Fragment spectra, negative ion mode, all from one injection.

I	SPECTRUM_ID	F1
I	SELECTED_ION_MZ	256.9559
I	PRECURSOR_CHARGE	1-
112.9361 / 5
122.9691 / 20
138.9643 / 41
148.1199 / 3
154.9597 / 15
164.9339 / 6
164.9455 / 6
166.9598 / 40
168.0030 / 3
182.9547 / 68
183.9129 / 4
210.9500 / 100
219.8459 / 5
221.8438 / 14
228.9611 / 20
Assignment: Likely inorganic or metal-containing ion. Estimated probability 0.80. RT = 122 s CE 30.

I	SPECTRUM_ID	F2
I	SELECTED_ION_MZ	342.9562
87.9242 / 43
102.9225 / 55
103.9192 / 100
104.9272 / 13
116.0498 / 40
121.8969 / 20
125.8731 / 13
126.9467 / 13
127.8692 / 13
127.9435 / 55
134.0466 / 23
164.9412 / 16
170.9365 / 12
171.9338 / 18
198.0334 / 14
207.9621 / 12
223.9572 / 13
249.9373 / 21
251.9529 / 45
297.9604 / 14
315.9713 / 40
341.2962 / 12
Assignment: Likely inorganic or metal-containing ion. Estimated probability 0.80. RT = 120 s CE 30.

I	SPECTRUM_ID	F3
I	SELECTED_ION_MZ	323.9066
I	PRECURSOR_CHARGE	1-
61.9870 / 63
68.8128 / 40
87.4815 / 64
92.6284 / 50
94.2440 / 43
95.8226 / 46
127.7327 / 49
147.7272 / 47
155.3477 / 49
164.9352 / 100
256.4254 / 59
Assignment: Likely inorganic or metal-containing ion. A better scan would help confirm this. Estimated probability 0.78. RT = 122 s CE 30.

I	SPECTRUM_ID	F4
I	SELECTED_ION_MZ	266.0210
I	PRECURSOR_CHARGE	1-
72.0079 / 18
110.0284 / 3
112.9850 / 6
118.0656 / 4
125.0154 / 6
137.0161 / 11 C8H6Cl-
155.9404 / 3
162.0564 / 11 C9H8NO2-
164.9346 / 4
181.0060 / 43 C9H6ClO2- (CH4NNaO2 lost)
198.0328 / 100 C9H9ClNO2- (CHNaO2 lost)
204.8918 / 3
219.8460 / 40
221.8032 / 3
237.8957 / 3
Assignment: Ion C10H10ClNNaO4-, likely [M-H+HCOONa]- of C9H10ClNO2; structure open. Another ion of the same compound would help confirm this. Estimated probability 0.74. RT = 121 s CE 30.

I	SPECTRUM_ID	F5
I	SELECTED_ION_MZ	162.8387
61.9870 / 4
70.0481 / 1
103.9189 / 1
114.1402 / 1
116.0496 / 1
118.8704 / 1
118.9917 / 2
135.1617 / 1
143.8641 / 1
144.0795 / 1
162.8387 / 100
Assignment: Likely inorganic or metal-containing ion. A better scan would help confirm this. Estimated probability 0.78. RT = 119 s CE 30.

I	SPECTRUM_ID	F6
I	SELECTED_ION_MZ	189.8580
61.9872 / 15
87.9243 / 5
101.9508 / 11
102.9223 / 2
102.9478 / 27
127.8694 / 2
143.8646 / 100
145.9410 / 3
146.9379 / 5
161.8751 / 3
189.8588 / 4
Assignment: Likely inorganic or metal-containing ion. Estimated probability 0.80. RT = 117 s CE 30.

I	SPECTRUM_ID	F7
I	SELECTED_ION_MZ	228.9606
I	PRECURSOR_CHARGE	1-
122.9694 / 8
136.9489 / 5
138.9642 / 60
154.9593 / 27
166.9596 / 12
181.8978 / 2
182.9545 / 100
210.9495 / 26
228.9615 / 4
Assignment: Likely inorganic or metal-containing ion. Estimated probability 0.80. RT = 122 s CE 30.

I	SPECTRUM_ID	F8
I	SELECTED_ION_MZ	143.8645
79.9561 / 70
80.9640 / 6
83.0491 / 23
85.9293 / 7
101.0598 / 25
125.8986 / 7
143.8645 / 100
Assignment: Likely inorganic or metal-containing ion. Estimated probability 0.80. RT = 122 s CE 30.

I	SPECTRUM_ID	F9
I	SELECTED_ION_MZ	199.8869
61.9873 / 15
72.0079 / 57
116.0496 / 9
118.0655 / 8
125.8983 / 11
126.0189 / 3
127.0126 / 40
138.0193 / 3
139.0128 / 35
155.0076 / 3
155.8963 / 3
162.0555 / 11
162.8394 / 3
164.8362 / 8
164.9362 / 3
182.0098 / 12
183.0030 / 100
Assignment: Likely inorganic or metal-containing ion. A better scan would help confirm this. Estimated probability 0.78. The spectrum may be mixed. RT = 120 s CE 30.

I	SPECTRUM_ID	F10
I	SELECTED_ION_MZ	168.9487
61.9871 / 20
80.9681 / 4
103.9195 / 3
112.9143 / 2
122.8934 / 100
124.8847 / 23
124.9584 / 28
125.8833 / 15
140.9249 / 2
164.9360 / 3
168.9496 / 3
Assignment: Likely inorganic or metal-containing ion. Estimated probability 0.80. The spectrum may be mixed. RT = 118 s CE 30.

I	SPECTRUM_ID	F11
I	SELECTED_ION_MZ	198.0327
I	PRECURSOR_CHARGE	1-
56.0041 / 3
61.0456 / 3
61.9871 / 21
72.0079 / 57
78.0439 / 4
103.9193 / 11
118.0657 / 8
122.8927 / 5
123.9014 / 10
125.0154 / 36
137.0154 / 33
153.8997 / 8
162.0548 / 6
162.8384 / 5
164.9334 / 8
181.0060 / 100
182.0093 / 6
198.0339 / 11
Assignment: The ion is C9H9ClNO2-. A better scan would help confirm this. RT = 121 s CE 30.

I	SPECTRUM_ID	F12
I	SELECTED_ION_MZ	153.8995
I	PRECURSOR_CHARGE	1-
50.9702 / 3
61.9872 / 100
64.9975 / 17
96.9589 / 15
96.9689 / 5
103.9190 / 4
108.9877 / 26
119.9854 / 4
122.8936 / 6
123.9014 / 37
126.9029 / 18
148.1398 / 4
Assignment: Likely inorganic or metal-containing ion. Estimated probability 0.80. RT = 119 s CE 30.

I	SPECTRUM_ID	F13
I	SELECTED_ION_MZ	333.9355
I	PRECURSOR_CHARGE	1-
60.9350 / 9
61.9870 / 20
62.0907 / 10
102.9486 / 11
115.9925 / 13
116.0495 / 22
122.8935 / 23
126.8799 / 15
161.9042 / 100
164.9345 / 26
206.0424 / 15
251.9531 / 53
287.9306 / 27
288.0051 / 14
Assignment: Likely inorganic or metal-containing ion. Estimated probability 0.65. RT = 121 s CE 30.

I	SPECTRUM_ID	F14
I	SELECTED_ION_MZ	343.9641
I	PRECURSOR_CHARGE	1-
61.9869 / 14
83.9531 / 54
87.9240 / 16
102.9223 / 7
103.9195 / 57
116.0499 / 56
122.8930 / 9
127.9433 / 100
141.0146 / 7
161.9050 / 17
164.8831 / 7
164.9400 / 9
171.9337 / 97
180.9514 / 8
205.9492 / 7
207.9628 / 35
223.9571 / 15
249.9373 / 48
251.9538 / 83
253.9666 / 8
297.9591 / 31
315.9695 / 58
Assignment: Likely inorganic or metal-containing ion. Estimated probability 0.80. RT = 121 s CE 30.

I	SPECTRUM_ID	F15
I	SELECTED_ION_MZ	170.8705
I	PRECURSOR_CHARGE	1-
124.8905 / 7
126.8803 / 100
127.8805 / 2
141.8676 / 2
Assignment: Likely inorganic or metal-containing ion. Estimated probability 0.80. RT = 121 s CE 30.

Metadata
Organism or sample type: Homo sapiens
Acquired on: Thermo Q Exactive Orbitrap
Method: negative mode, reversed phase
Strain: T24 bladder cancer cell line
Material: cultured cells
Time: 24 h
Sample: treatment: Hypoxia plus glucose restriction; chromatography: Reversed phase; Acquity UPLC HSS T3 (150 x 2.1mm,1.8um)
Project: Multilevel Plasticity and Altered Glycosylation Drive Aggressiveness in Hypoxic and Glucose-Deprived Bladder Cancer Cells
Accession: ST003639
